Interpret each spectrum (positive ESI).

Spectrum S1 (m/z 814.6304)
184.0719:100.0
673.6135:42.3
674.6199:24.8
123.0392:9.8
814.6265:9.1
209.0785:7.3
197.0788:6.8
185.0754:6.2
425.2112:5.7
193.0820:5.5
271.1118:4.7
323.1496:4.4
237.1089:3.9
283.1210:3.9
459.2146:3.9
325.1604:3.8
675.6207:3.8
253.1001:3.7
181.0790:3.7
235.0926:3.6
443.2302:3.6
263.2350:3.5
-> Tentative composition C46H89NO8P+. It comes off at 8.7 min.
Peak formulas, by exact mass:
- m/z 814.6265 C46H89NO8P+ (precursor)
- m/z 184.0719 C5H15NO4P+

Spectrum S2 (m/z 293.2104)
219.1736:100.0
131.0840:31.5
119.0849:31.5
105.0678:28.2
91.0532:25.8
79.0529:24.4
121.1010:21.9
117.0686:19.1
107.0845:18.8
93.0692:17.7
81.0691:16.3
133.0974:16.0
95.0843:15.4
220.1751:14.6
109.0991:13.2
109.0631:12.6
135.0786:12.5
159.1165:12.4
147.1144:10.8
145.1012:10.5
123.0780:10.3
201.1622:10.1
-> Composition C18H29O3+; not identified further. It comes off at 6.8 min.
Peak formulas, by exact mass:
- m/z 201.1622 C15H21+
- m/z 147.1144 C11H15+
- m/z 135.0786 C9H11O+
- m/z 131.0840 C10H11+
- m/z 119.0849 C9H11+
- m/z 117.0686 C9H9+
- m/z 109.0631 C7H9O+
- m/z 107.0845 C8H11+
- m/z 95.0843 C7H11+
- m/z 93.0692 C7H9+
- m/z 91.0532 C7H7+
- m/z 81.0691 C6H9+
- m/z 79.0529 C6H7+

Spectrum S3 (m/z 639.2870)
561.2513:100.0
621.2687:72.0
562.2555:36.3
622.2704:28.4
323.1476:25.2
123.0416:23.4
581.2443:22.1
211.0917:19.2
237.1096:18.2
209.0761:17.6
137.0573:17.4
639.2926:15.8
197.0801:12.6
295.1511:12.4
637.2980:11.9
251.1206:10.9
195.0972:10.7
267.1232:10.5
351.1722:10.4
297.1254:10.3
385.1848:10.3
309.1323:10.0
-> Losses from the precursor: H2O to 621.2687. It comes off at 8.7 min.

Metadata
Source given for the study: food metagenome
Mass spectrometer: maXis
Extract: ethanol
Material: food and beverage
Method: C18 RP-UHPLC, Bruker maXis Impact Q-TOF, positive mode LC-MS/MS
Dataset: Global Foodomics dataset 3500
Tags: food
MassIVE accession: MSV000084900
